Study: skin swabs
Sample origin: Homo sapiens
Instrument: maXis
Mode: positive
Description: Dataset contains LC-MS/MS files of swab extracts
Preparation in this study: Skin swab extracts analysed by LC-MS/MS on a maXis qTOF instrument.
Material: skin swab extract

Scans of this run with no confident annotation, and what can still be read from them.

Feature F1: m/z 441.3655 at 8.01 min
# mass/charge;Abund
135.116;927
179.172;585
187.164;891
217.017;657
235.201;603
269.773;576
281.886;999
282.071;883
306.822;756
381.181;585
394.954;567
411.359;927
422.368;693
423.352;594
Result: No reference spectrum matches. No confident formula. Neutral losses: H2O to 423.352, CH2O to 411.359.

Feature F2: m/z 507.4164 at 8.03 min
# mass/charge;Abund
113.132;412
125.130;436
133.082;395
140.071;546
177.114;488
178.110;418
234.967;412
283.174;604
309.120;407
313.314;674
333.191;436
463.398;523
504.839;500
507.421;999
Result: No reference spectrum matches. No confident formula. Small ions: 113.132 C8H17+.

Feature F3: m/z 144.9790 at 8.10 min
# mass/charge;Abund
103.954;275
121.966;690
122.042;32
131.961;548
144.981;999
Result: Likely inorganic or metal-containing ion. (p = 0.80)

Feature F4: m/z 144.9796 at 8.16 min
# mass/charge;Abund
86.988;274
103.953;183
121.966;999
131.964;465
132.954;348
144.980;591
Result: Likely inorganic or metal-containing ion. A better scan would help confirm this. (p = 0.76)

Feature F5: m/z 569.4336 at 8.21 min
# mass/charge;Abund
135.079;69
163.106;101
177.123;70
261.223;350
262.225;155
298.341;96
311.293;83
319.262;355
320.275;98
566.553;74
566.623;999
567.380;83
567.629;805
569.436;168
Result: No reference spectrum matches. No confident formula. Small ions: 163.106 C6H15N2O3+.

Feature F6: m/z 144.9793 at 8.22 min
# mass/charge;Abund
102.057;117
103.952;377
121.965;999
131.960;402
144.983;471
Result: Likely inorganic or metal-containing ion. (p = 0.80)

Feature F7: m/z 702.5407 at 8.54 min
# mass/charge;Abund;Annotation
176.116;65;
233.172;71;C12H25O4+
251.188;71;
261.218;999;C18H29O+
262.222;213;
319.265;131;C21H35O2+
324.817;69;
377.312;90;
659.447;66;
660.438;93;
685.526;113;
699.468;115;
699.980;318;
702.550;680;precursor
Result: A weak lead: PA O-36:3, C39H73O7P, [M+NH4]+. (p = 0.58)

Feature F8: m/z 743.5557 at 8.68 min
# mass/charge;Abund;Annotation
135.080;151;C9H11O+
178.126;109;
193.118;194;
233.174;128;C12H25O4+
261.219;999;C18H29O+
262.223;215;
301.248;123;
319.261;383;C21H35O2+
320.265;120;
377.303;144;C24H41O3+
435.360;102;C24H52O4P+
493.384;116;
737.512;96;
743.562;370;precursor
Result: Ion formula probably C42H80O8P+. Another ion of the same compound would help confirm this. (p = 0.66)

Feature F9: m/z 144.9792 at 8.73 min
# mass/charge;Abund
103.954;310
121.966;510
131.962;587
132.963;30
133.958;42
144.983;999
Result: Likely inorganic or metal-containing ion. (p = 0.80)

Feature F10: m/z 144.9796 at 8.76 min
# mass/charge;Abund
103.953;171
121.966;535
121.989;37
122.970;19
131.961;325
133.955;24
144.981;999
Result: Likely inorganic or metal-containing ion. (p = 0.80)

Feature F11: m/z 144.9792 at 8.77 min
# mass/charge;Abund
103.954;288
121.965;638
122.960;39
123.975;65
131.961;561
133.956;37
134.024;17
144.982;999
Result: Likely inorganic or metal-containing ion. (p = 0.80)

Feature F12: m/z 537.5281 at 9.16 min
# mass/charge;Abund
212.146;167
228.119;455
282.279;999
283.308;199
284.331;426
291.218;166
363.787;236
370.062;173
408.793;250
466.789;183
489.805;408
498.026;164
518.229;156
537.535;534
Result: Ion formula probably C34H69N2O2+. A better scan would help confirm this.

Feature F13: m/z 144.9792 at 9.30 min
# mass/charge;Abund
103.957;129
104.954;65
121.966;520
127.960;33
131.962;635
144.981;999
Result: Likely inorganic or metal-containing ion. (p = 0.80)

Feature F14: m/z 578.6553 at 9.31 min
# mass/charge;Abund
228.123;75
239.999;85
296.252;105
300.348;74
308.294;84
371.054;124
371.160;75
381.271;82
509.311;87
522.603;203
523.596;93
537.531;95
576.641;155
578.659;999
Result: Ion formula probably C40H84N+. A better scan would help confirm this.

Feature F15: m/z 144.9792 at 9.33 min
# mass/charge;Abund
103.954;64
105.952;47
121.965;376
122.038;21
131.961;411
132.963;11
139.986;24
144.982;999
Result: Likely inorganic or metal-containing ion. (p = 0.80)

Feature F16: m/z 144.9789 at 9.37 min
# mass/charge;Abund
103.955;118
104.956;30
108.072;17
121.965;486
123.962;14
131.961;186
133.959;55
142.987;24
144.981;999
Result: Likely inorganic or metal-containing ion. (p = 0.80)

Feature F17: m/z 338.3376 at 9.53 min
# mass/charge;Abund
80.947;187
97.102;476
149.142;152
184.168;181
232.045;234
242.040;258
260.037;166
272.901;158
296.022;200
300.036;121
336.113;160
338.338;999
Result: Ion formula probably C22H44NO+. A better scan would help confirm this.

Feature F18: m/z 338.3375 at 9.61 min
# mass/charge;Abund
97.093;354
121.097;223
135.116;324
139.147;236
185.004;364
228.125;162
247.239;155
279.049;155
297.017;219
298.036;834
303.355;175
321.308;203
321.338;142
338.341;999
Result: Ion formula probably C22H44NO+. A better scan would help confirm this. Some main peaks are unassigned, so the spectrum may be mixed.

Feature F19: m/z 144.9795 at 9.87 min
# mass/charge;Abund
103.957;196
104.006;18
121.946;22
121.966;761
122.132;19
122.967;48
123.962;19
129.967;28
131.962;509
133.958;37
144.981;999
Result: Likely inorganic or metal-containing ion. (p = 0.80)

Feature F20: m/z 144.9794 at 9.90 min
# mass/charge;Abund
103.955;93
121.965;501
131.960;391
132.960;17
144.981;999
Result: Likely inorganic or metal-containing ion. (p = 0.80)

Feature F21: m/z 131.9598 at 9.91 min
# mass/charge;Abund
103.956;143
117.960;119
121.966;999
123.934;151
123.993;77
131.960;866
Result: Likely inorganic or metal-containing ion. (p = 0.80)
